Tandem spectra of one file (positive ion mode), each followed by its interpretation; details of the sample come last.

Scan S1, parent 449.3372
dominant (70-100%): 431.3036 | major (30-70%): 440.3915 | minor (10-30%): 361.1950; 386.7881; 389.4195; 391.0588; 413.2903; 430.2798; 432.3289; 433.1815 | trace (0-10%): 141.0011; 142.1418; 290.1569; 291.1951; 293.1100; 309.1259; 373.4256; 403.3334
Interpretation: Best ion formula, uncertain: C26H45N2O4+. Retention time: 16.1 min.

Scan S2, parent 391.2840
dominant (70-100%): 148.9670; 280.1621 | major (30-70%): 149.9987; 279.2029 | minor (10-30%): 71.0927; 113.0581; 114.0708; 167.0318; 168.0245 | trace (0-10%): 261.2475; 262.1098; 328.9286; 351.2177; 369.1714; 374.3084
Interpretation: Ion formula C24H39O4+; adduct and structure open. A better scan would help confirm this. Some main peaks are unassigned, so the spectrum may be mixed. Retention time: 16.1 min.

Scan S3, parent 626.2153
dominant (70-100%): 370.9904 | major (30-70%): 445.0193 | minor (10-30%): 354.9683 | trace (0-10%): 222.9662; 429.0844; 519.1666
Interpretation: Reads as siloxane background ion. A better scan would help confirm this. (p = 0.93). Retention time: 16.2 min.

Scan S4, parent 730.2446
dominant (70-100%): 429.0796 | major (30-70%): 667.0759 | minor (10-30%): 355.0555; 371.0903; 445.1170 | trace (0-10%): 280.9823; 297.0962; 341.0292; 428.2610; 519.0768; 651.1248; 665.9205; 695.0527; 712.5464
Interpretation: Reads as siloxane background ion. A better scan would help confirm this. (p = 0.93). Retention time: 16.3 min.

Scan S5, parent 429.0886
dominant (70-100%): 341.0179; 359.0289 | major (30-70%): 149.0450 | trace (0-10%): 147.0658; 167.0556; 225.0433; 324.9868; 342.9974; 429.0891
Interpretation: Reads as siloxane background ion. (p = 0.95). Retention time: 16.3 min.

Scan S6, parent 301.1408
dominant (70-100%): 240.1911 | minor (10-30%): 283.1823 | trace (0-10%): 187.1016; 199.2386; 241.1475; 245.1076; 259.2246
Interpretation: Ion formula C16H22NaO4+; adduct and structure open. Another ion of the same compound would help confirm this. Some main peaks are unassigned, so the spectrum may be mixed. Retention time: 16.4 min.

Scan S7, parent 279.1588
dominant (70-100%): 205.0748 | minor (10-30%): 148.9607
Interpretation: Ion formula C16H23O4+; adduct and structure open. A better scan would help confirm this. Some main peaks are unassigned, so the spectrum may be mixed. Retention time: 16.4 min.

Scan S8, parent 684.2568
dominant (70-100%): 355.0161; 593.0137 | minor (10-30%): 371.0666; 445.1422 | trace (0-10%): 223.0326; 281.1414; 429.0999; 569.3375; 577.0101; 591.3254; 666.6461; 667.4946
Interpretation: Reads as siloxane background ion. A better scan would help confirm this. (p = 0.93). Retention time: 16.5 min.

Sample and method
MS platform: LTQ Velos ETD
Run type: blank
Method: LC-MS/MS lipidomics, positive mode
Project: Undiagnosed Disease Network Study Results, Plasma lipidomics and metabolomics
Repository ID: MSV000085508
